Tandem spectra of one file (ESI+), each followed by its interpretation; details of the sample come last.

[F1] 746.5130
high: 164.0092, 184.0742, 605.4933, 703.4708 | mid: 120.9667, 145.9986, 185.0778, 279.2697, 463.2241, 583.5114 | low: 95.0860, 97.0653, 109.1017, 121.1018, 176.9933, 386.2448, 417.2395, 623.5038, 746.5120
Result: Tentative composition C41H74NNaO7P+. Likely class: Glycerophospholipids. This scan alone may not settle the call. RT 20.3 min.
Assigned peaks: m/z 95.0860 C7H11+; m/z 97.0653 C6H9O+; m/z 109.1017 C8H13+; m/z 121.1018 C9H13+; m/z 145.9986 C2H6NNaO3P+; m/z 164.0092 C2H8NNaO4P+; m/z 176.9933 C3H7NaO5P+; m/z 279.2697 C19H35O+; m/z 386.2448 C18H38NNaO4P+; m/z 417.2395 C19H39NaO6P+; m/z 463.2241 C23H37NaO6P+; m/z 605.4933 C39H66NaO3+ loss of C2H8NO4P; m/z 703.4708 C39H69NaO7P+ loss of C2H5N; m/z 746.5120 C41H74NNaO7P+ precursor

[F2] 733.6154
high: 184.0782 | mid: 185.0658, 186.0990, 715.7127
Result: Tentative composition C41H84N2O6P+. What was isolated is the M+2 isotope of that ion. RT 20.6 min.

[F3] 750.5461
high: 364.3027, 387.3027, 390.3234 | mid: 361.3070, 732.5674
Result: Tentative composition C43H77NO7P+. RT 20.5 min.

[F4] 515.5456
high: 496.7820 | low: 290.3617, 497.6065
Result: Reads as inorganic or metal-containing ion. This scan alone may not settle the call. RT 19.9 min.

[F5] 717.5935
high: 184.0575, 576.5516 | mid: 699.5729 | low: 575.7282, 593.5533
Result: Tentative composition C40H82N2O6P+. This scan alone may not settle the call. Much of the strong signal is not assigned to this ion. RT 19.6 min.

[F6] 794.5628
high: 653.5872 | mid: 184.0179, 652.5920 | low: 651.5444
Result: Tentative composition C45H79NO8P+. What was isolated is the M+2 isotope of that ion. RT 20.8 min.

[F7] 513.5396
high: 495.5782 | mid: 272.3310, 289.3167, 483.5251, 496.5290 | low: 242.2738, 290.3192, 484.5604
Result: Reads as inorganic or metal-containing ion. This scan alone may not settle the call. RT 20.0 min.

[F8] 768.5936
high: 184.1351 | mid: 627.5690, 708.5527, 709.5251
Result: Tentative composition C44H83NO7P+. RT 20.1 min.
Assigned peaks: m/z 184.1351 C10H18NO2+

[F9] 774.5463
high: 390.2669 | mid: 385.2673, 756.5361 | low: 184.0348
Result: A weak lead: PE 40:6, C45H78NO8P, [M+H-H2O]+. RT 20.0 min.
Assigned peaks: m/z 390.2669 C23H36NO4+; m/z 756.5361 C45H75NO6P+ loss of H2O

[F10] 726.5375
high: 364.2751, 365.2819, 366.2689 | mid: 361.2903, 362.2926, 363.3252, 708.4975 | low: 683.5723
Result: Tentative composition C41H75NO7P+. What was isolated is the M+2 isotope of that ion. RT 20.3 min.

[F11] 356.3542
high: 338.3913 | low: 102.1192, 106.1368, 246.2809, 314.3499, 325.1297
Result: Tentative composition C22H46NO2+. Much of the strong signal is not assigned to this ion. RT 20.2 min.

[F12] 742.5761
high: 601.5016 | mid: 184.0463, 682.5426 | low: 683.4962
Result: Tentative composition C42H81NO7P+. This scan alone may not settle the call. RT 20.1 min.

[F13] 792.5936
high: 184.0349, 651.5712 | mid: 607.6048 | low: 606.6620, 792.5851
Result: Tentative composition C46H83NO7P+. This scan alone may not settle the call. RT 19.8 min.

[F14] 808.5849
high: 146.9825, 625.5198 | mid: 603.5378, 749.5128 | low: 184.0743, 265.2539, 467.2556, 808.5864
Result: Ion formula C44H84NNaO8P+; adduct and structure open. Likely class: Glycerophospholipids. RT 20.7 min.
Assigned peaks: m/z 146.9825 C2H5NaO4P+; m/z 265.2539 C18H33O+; m/z 467.2556 C23H41NaO6P+; m/z 749.5128 C41H75NaO8P+ loss of C3H9N; m/z 808.5864 C44H84NNaO8P+ precursor

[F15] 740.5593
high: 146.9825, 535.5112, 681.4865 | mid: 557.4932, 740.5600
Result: A weak lead: PC O-32:1, C40H80NO7P, [M+Na]+. RT 20.0 min.
Assigned peaks: m/z 146.9825 C2H5NaO4P+; m/z 535.5112 C35H67O3+; m/z 557.4932 C35H66NaO3+ loss of C5H14NO4P; m/z 681.4865 C37H71NaO7P+ loss of C3H9N; m/z 740.5600 C40H80NNaO7P+ precursor

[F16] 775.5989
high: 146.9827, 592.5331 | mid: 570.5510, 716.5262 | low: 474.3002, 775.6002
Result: Ion formula C42H84N2O8P+; adduct and structure open. Likely class: Glycerophospholipids. This scan alone may not settle the call. RT 19.6 min.
Assigned peaks: m/z 474.3002 C24H45NO6P+; m/z 592.5331 C37H70NO4+ loss of C5H14NO4P; m/z 716.5262 C39H75NO8P+ loss of C3H9N; m/z 775.6002 C42H84N2O8P+ precursor

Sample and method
Species: Homo sapiens
MS platform: LTQ Orbitrap Velos
Preparation in this study: Bligh-Dyer chloroform/methanol/water extraction with internal standards; reverse-phase CSH C18 LC-MS/MS on Velos Orbitrap, positive mode, 34 min gradient.
Treatment: viral protein NSP6 plasmid
Material: cells
Time: 48 h
Strain: HEK293T
Title: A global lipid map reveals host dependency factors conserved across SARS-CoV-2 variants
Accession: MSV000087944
